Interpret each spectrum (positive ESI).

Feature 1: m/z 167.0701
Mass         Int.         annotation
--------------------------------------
83.0490      25           C5H7O+ (C4H4O2 lost)
84.9597      100
93.0698      73           C7H9+ (C2H2O3 lost)
102.9699     16
107.0853     19
116.9662     14
120.9806     11
121.0644     49           C8H9O+ (CH2O2 lost)
121.1015     11
167.0699     29           C9H11O3+ (precursor)
Call: Ion formula C9H11O3+; adduct and structure open. Confidence 0.98. Elutes at 135 s.
Structure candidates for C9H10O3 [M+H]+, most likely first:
  3-phenyllactic acid, O=C(O)C(O)Cc1ccccc1: 0.04
  2-(4-hydroxyphenyl)propionic acid, CC(C(=O)O)c1ccc(O)cc1: 0.04
  2-(4-methylphenoxy)acetic acid, Cc1ccc(OCC(=O)O)cc1: 0.04
  other: 0.88

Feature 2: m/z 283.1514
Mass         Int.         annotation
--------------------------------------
61.9640      5
162.1769     5
265.1404     16           C13H22NaO4+ (H2O lost)
283.1509     100          C13H24NaO5+ (precursor)
Call: Best ion formula, uncertain: C13H24NaO5+. A better scan would help confirm this. Confidence 0.72. Elutes at 139 s.

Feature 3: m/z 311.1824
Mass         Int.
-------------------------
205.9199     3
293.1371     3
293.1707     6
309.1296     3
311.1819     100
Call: Best ion formula, uncertain: C15H28NaO5+. Elutes at 149 s.

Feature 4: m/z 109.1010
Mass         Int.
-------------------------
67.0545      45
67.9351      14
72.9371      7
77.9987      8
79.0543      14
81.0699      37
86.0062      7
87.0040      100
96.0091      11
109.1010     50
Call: Ion formula C8H13+; adduct and structure open. Elutes at 150 s.

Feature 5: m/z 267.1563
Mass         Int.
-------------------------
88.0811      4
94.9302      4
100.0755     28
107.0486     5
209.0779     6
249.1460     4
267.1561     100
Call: Best ion formula, uncertain: C13H24NaO4+. A better scan would help confirm this. Elutes at 151 s.

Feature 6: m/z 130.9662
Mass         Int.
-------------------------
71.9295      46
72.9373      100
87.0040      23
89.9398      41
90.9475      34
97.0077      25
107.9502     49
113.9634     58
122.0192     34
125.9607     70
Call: Likely iron adduct ion: FeC2H5NO2+. Confidence 0.97. Elutes at 152 s.

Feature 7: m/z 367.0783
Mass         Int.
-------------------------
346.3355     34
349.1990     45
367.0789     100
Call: Best ion formula, uncertain: C18H16NaO7+. Another ion of the same compound would help confirm this. Elutes at 154 s.

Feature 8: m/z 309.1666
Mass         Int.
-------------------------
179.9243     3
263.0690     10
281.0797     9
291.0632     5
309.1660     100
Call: Ion formula C15H26NaO5+; adduct and structure open. Another ion of the same compound would help confirm this. Elutes at 158 s.

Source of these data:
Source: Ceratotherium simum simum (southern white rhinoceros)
Mass spectrometer: Q Exactive
This injection: health: healthy; material: feces; sex: male; extract: methanol-water (1:1); method: C18 reverse phase, positive ESI, Q Exactive
Dataset: SD Zoo - Rhino fecal samples 2019
